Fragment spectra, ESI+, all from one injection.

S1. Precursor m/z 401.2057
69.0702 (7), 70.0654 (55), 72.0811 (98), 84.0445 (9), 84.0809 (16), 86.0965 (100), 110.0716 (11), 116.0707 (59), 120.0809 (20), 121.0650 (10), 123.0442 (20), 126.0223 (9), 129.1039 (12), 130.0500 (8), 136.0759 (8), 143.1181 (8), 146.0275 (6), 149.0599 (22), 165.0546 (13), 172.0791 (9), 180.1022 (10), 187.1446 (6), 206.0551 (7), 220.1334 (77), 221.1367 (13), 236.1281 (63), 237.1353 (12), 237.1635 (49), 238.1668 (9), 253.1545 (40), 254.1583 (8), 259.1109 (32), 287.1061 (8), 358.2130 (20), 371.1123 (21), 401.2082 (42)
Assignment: Ion C22H29N2O5+, likely [M+H]+ of C22H28N2O5; structure open. Retention time: 2.7 min.
Chance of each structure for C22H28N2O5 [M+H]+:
O=C(CCc1ccc(O)cc1)NCCCCNC(=O)CCc1ccc(O)c(O)c1 (in silico), p=22%
other, p=78%
Peaks:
401.2082: C22H29N2O5+ precursor
287.1061: C20H15O2+
259.1109: C19H15O+
253.1545: C13H21N2O3+
237.1635: C18H21+
237.1353: C13H19NO3+•
236.1281: C13H18NO3+
220.1334: C13H18NO2+
187.1446: C9H19N2O2+
180.1022: C10H14NO2+
165.0546: C9H9O3+
149.0599: C9H9O2+
143.1181: C7H15N2O+
136.0759: C8H10NO+
130.0500: C5H8NO3+
123.0442: C7H7O2+
121.0650: C8H9O+
120.0809: C8H10N+
116.0707: C5H10NO2+
86.0965: C5H12N+
84.0809: C5H10N+
84.0445: C4H6NO+
72.0811: C4H10N+
70.0654: C4H8N+
69.0702: C5H9+

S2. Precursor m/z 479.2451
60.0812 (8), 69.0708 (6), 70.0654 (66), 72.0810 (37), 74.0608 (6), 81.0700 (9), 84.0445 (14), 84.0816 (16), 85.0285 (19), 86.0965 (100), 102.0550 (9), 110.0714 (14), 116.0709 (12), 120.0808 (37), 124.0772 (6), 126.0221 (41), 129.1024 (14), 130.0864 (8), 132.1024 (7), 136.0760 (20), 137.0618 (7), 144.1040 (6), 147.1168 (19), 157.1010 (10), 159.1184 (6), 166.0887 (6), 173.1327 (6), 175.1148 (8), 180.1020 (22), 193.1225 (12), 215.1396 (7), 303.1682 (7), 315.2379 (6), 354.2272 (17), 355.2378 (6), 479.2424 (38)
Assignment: Fragments with one fitting formula: 173.1327 C13H17+, 157.1010 C12H13+, 147.1168 C11H15+, 120.0808 C8H10N+, 116.0709 C5H10NO2+, 102.0550 C4H8NO2+, 86.0965 C5H12N+, 85.0285 C4H5O2+, 84.0816 C5H10N+, 84.0445 C4H6NO+, 81.0700 C6H9+, 74.0608 C3H8NO+, 72.0810 C4H10N+, 70.0654 C4H8N+, 69.0708 C5H9+, 60.0812 C3H10N+. Retention time: 2.7 min.

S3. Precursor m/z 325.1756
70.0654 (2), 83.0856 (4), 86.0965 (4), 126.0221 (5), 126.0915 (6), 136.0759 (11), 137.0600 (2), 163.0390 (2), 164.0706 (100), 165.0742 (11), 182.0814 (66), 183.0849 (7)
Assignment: Best ion formula, uncertain: C19H26NaO3+. Another ion of the same compound would help confirm this. Some main peaks are unassigned, so the spectrum may be mixed. Retention time: 2.7 min.

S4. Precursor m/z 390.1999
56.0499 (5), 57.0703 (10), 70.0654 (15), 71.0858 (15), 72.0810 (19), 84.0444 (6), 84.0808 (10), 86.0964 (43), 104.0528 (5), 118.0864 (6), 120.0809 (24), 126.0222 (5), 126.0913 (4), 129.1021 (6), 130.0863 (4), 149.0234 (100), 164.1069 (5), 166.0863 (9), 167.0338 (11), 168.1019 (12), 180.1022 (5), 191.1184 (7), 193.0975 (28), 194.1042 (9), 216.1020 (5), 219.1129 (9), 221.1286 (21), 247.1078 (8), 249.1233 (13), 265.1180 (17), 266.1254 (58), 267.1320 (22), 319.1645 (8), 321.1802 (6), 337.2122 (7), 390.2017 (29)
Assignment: Fragments with one fitting formula: 120.0809 C8H10N+, 118.0864 C5H12NO2+, 86.0964 C5H12N+, 84.0808 C5H10N+, 84.0444 C4H6NO+, 72.0810 C4H10N+, 71.0858 C5H11+, 70.0654 C4H8N+, 57.0703 C4H9+. Retention time: 2.7 min.

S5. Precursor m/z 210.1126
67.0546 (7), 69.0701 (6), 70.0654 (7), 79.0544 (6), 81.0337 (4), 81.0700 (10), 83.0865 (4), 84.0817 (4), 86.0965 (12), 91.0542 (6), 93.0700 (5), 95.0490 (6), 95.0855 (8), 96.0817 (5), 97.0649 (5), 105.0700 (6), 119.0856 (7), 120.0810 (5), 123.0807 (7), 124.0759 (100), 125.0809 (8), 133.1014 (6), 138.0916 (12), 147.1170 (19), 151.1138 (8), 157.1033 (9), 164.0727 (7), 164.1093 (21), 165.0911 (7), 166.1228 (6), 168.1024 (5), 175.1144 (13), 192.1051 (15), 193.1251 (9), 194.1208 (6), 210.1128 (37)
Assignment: Ion C11H16NO3+, likely [M+H]+ of C11H15NO3; structure open. Retention time: 2.7 min.
Peaks:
210.1128: C11H16NO3+ precursor
168.1024: C9H14NO2+
166.1228: C10H16NO+
165.0911: C10H13O2+
138.0916: C8H12NO+
133.1014: C10H13+
124.0759: C7H10NO+
123.0807: C8H11O+
120.0810: C8H10N+
119.0856: C9H11+
105.0700: C8H9+
97.0649: C6H9O+
96.0817: C6H10N+
95.0855: C7H11+
95.0490: C6H7O+
93.0700: C7H9+
91.0542: C7H7+
86.0965: C5H12N+
84.0817: C5H10N+
83.0865: C6H11+
81.0700: C6H9+
81.0337: C5H5O+
79.0544: C6H7+
70.0654: C4H8N+
69.0701: C5H9+
67.0546: C5H7+

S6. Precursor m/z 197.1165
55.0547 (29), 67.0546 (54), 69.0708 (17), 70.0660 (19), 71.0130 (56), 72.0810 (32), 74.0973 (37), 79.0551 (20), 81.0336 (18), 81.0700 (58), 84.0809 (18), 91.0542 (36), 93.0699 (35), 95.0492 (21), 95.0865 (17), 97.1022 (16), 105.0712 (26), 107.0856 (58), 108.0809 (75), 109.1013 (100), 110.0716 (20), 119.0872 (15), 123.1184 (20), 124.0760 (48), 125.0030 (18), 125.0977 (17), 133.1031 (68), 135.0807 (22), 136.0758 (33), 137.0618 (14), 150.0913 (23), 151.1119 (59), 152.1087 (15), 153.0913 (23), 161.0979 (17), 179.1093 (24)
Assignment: Mass differences fit CH2O2 to 151.1119. Fragments with one fitting formula: 109.1013 C8H13+, 107.0856 C8H11+, 105.0712 C8H9+, 97.1022 C7H13+, 95.0865 C7H11+, 93.0699 C7H9+, 91.0542 C7H7+, 81.0700 C6H9+, 79.0551 C6H7+, 74.0973 C4H12N+, 72.0810 C4H10N+, 71.0130 C3H3O2+, 69.0708 C5H9+, 67.0546 C5H7+, 55.0547 C4H7+. Retention time: 2.7 min.

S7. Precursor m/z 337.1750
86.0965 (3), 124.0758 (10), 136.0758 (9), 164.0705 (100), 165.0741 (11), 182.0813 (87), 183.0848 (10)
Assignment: Ion C17H25N2O5+, likely [M+H]+ of C17H24N2O5; structure open. This scan alone may not settle the call. Retention time: 2.7 min.
Peaks:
182.0813: C9H12NO3+
164.0705: C9H10NO2+
136.0758: C8H10NO+
124.0758: C7H10NO+

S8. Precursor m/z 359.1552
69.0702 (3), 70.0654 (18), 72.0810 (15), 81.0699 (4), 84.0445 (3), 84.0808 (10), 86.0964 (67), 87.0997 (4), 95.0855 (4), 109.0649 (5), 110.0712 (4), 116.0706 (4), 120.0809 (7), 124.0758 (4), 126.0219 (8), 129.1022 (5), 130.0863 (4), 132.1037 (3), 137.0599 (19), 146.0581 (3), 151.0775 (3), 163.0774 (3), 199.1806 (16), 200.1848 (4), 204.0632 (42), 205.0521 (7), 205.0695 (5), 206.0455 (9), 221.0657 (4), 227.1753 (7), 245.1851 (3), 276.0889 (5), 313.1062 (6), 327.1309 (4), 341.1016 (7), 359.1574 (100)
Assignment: Best ion formula, uncertain: C17H24N2NaO5+. This scan alone may not settle the call. Retention time: 2.7 min.
Peaks:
359.1574: C17H24N2NaO5+ precursor
327.1309: C16H20N2NaO4+
313.1062: C16H18NaO5+
276.0889: C14H14NO5+
206.0455: C10H8NO4+
204.0632: C9H11NNaO3+
146.0581: C7H9NNaO+
137.0599: C8H9O2+
130.0863: C6H12NO2+
129.1022: C6H13N2O+
124.0758: C7H10NO+
120.0809: C8H10N+
116.0706: C5H10NO2+
109.0649: C7H9O+
95.0855: C7H11+
86.0964: C5H12N+
84.0808: C5H10N+
84.0445: C4H6NO+
81.0699: C6H9+
72.0810: C4H10N+
70.0654: C4H8N+
69.0702: C5H9+

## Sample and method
Species: Mus musculus
MS platform: Q-Exactive
Preparation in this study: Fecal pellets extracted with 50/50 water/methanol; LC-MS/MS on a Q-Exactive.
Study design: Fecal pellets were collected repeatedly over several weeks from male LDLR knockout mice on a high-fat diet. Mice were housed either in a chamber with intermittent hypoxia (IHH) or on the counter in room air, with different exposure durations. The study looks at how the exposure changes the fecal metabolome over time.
Material: feces
Cage: 4
Latitude and longitude as deposited: 32.84 N, 117.26 W
Treatment: room air control
Setting: On counter
Time: collection 17
Extract: 50/50 water/methanol
Medium: high-fat diet
Genotype: LDLR knockout
Dose: 8 weeks
Project: Mouse Fecal Metabolites
